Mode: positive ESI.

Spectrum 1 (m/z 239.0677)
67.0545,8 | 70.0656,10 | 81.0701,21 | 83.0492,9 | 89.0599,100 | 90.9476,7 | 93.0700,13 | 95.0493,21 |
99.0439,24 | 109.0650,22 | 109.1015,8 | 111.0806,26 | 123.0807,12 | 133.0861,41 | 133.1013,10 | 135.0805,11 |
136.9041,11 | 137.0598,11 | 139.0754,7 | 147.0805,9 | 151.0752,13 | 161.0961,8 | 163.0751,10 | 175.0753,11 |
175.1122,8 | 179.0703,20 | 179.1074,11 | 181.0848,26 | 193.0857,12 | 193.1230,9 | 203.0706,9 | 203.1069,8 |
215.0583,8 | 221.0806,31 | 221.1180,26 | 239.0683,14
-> Small ions: 93.0700 C7H9+, 89.0599 C4H9O2+, 81.0701 C6H9+, 70.0656 C4H8N+, 67.0545 C5H7+. No confident formula. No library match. It comes off at 1.4 min.

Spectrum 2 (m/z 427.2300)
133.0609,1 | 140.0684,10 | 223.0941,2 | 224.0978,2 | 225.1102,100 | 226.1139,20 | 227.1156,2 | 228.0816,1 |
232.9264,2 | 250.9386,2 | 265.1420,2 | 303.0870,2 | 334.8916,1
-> Tentative composition C20H36NaO8+. It comes off at 1.4 min.
Peaks: 225.1102 C10H18NaO4+

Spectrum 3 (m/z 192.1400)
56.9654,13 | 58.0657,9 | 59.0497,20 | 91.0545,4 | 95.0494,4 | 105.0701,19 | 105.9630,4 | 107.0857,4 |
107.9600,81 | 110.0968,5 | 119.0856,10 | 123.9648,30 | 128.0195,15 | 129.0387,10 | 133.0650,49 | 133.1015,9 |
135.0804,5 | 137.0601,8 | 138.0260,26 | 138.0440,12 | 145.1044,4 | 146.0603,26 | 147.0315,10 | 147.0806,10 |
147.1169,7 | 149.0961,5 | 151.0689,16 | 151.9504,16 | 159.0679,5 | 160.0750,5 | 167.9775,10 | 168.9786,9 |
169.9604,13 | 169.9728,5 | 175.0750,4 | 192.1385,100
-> Ion C12H18NO+, likely [M+H]+ of C12H17NO; structure open. Some main peaks are unassigned, so the spectrum may be mixed. It comes off at 1.5 min.

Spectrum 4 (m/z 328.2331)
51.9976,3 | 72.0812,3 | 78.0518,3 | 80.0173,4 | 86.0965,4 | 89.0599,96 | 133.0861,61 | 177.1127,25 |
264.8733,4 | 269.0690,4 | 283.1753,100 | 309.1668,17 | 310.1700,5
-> Tentatively CCOCCOCCOCCOCCOCCOCCO (C14H30O7, [M+NH4]+). It comes off at 1.6 min.
Peaks: 89.0599 C4H9O2+ | 177.1127 C8H17O4+ | 283.1753 C12H27O7+
Candidates for C14H30O7 [M+NH4]+, with the chance of each: CCOCCOCCOCCOCCOCCOCCO, p=62% | none of these, p=38%

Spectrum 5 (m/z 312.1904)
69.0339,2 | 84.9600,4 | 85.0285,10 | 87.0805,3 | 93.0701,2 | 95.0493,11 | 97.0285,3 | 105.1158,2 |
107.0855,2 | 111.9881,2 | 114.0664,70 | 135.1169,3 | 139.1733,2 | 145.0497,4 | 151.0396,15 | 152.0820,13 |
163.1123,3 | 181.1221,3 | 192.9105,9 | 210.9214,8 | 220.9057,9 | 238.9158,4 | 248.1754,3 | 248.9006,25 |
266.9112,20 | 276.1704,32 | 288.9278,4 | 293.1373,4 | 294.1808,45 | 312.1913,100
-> Losses from the precursor: H2O to 294.1808, 2 H2O to 276.1704. Tentative formulas, best first: C15H26N3O4+, score 0.66. The first would be C15H25N3O4 as [M+H]+. Assuming C15H26N3O4+: peaks explained: 294.1808 C15H24N3O3+, 276.1704 C15H22N3O2+, 181.1221 C11H17O2+, 163.1123 C11H15O+, 152.0820 C7H10N3O+, 151.0396 C8H7O3+, 145.0497 C6H9O4+, 135.1169 C10H15+, 114.0664 C4H8N3O+, 97.0285 C5H5O2+, 95.0493 C6H7O+, 87.0805 C5H11O+, 85.0285 C4H5O2+. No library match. It comes off at 1.5 min.

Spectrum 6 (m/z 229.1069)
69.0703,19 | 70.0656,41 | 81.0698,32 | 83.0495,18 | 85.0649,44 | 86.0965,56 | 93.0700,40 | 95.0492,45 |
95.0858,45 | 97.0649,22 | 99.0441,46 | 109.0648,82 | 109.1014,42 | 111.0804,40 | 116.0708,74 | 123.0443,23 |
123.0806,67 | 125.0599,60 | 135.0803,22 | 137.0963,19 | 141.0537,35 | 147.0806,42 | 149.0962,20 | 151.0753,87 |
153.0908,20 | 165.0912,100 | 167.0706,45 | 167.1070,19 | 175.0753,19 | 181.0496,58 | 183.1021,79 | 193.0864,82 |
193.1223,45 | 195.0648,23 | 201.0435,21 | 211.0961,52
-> Losses from the precursor: H2O to 211.0961, 2 H2O to 193.0864, CH2O2 to 183.1021, CH2O2 + H2O to 165.0912. Small ions: 109.1014 C8H13+, 95.0858 C7H11+, 93.0700 C7H9+, 86.0965 C5H12N+, 83.0495 C5H7O+, 81.0698 C6H9+, 70.0656 C4H8N+, 69.0703 C5H9+. No confident formula. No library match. It comes off at 1.5 min.

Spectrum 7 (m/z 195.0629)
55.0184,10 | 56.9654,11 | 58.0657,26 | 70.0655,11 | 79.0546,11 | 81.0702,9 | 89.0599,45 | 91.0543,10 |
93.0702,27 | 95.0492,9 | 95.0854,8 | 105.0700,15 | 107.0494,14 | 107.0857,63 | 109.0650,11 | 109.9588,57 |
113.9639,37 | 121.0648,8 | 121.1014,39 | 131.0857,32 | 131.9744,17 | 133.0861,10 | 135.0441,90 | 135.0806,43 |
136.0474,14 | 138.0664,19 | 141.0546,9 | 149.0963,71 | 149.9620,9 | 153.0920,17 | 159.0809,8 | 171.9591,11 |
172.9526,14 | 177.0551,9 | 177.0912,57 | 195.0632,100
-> Small ions: 95.0854 C7H11+, 93.0702 C7H9+, 89.0599 C4H9O2+, 81.0702 C6H9+, 79.0546 C6H7+, 58.0657 C3H8N+, 55.0184 C3H3O+. No confident formula. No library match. It comes off at 1.4 min.

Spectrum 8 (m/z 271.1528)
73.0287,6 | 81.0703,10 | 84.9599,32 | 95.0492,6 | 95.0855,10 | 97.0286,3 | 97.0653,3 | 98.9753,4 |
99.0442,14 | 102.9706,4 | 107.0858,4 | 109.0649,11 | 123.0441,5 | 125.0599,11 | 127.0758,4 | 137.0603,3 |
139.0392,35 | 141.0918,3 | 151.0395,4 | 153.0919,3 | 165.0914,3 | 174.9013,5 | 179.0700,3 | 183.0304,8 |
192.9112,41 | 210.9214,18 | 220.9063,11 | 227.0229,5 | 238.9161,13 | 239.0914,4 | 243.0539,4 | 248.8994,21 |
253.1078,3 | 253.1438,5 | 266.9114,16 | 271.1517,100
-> Tentative composition C12H24NaO5+. A better scan would help confirm this. It comes off at 1.5 min.

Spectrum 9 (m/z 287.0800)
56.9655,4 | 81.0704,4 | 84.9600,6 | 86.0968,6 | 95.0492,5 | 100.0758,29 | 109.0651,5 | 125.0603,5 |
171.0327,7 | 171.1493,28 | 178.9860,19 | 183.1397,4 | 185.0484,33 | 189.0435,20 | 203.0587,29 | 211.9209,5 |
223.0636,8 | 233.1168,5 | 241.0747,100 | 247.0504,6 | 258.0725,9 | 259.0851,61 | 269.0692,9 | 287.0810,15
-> Reads as metal adduct ion. It comes off at 1.4 min.

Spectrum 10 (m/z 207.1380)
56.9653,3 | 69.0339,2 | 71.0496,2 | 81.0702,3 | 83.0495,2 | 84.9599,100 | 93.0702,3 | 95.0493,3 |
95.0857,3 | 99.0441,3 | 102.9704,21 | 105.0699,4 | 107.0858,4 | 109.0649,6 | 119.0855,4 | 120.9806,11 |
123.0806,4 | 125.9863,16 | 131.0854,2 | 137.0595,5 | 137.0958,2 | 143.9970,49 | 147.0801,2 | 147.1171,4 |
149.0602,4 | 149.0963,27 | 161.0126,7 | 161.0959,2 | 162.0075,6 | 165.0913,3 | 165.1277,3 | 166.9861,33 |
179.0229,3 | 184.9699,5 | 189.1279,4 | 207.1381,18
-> The ion is C13H19O2+. A better scan would help confirm this. Some main peaks are unassigned, so the spectrum may be mixed. It comes off at 1.4 min.

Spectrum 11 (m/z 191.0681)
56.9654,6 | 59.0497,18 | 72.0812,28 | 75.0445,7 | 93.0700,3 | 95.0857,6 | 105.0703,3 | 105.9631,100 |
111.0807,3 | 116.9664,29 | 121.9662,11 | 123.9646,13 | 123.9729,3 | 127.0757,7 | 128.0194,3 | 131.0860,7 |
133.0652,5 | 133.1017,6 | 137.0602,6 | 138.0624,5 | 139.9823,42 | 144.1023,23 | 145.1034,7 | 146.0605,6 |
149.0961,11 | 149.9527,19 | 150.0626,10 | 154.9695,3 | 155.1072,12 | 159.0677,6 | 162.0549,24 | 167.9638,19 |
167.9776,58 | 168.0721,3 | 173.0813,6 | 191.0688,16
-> Tentative composition C9H12NaO3+. A better scan would help confirm this. Some main peaks are unassigned, so the spectrum may be mixed. It comes off at 1.5 min.

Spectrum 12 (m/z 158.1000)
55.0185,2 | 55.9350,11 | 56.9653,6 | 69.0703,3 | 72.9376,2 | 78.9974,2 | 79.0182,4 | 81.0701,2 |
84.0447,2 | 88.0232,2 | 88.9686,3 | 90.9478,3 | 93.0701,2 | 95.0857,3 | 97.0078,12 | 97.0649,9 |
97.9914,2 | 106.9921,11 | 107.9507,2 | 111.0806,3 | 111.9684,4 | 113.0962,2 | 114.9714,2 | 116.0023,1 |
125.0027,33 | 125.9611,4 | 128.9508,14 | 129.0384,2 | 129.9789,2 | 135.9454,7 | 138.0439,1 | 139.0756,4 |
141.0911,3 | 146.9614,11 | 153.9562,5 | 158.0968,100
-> Small ions: 95.0857 C7H11+, 81.0701 C6H9+, 69.0703 C5H9+. No confident formula. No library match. It comes off at 1.5 min.

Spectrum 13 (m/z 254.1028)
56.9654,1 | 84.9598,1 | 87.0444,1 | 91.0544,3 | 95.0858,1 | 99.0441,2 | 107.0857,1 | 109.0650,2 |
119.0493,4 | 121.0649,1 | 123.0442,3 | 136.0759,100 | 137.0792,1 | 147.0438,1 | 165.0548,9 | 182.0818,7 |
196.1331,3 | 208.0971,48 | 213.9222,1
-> Likely N-Lactoyl-tyrosine (N-Lac-Tyr), CC(O)C(=O)NC(Cc1ccc(O)cc1)C(=O)O (C12H15NO5, [M+H]+). Likely class: Carboxylic acids and derivatives. It comes off at 1.5 min.
Peaks: 136.0759 C8H10NO+ tyrosine immonium | 165.0548 C9H9O3+ | 182.0818 C9H12NO3+ | 208.0971 C11H14NO3+
Candidates for C12H15NO5 [M+H]+, with the chance of each: N-Lactoyl-tyrosine (N-Lac-Tyr), CC(O)C(=O)NC(Cc1ccc(O)cc1)C(=O)O, p=89% | none of these, p=11%

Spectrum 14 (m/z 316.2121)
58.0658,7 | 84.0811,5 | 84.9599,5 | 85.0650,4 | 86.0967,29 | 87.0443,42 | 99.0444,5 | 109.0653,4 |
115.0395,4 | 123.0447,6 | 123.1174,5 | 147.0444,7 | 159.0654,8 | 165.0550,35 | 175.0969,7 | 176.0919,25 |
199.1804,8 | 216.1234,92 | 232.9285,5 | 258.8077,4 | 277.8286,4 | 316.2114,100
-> Ion C16H30NO5+, likely [M+H]+ of C16H29NO5; structure open. A better scan would help confirm this. It comes off at 1.4 min.
Peaks: 58.0658 C3H8N+ | 84.0811 C5H10N+ | 85.0650 C5H9O+ | 86.0967 C5H12N+ | 87.0443 C4H7O2+ | 99.0444 C5H7O2+ | 115.0395 C5H7O3+ | 123.0447 C7H7O2+ | 123.1174 C9H15+ | 147.0444 C9H7O2+ | 159.0654 C7H11O4+ | 165.0550 C9H9O3+ | 175.0969 C8H15O4+ | 176.0919 C7H14NO4+ | 216.1234 C10H18NO4+ | 316.2114 C16H30NO5+ (precursor)
Candidates for C16H29NO5 [M+H]+, with the chance of each: COC(=O)CCC(=O)OCCN1C(C)(C)CC(O)CC1(C)C, p=44% | C=C(CC(=O)OC)OOCCN1C(C)(C)CC(O)CC1(C)C, p=5% | COC(=O)CCC(=O)OCCN1C(C)(C)CCC(O)C1(C)C, p=3% | none of these, p=48%

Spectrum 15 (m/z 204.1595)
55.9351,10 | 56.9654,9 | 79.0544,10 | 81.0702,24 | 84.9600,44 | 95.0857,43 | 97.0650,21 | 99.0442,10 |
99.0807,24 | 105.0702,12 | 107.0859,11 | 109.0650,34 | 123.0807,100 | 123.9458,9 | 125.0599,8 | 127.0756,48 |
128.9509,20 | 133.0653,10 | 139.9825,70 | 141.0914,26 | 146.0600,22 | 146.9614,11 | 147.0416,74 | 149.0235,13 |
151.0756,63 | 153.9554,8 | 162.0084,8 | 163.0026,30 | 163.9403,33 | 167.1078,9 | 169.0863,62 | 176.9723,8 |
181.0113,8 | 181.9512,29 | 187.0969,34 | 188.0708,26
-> Ion C10H22NO3+, likely [M+NH4]+ of C10H18O3; structure open. Some main peaks are unassigned, so the spectrum may be mixed. It comes off at 1.4 min.

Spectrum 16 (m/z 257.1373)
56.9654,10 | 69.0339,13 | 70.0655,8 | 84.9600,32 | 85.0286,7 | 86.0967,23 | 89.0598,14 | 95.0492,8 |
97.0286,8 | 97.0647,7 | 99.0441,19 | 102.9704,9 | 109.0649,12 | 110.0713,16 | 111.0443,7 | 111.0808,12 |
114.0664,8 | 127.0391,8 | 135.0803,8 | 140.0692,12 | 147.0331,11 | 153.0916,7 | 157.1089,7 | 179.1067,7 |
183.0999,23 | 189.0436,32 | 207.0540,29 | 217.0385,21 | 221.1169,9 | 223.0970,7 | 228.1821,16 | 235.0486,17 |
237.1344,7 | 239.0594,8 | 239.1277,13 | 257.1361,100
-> Losses from the precursor: H2O to 239.1277, 2 H2O to 221.1169. Small ions: 111.0808 C7H11O+, 111.0443 C6H7O2+, 89.0598 C4H9O2+, 86.0967 C5H12N+, 85.0286 C4H5O2+, 70.0655 C4H8N+, 69.0339 C4H5O+. No confident formula. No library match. It comes off at 1.5 min.

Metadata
Organism or sample type: Homo sapiens
MS platform: Q Exactive
Sample: clinical group: healthy; method: C18 positive ESI, Q Exactive; extract: ethanol-water (9:1); material: vagina
Title: Amerindians UrbanizationGradient
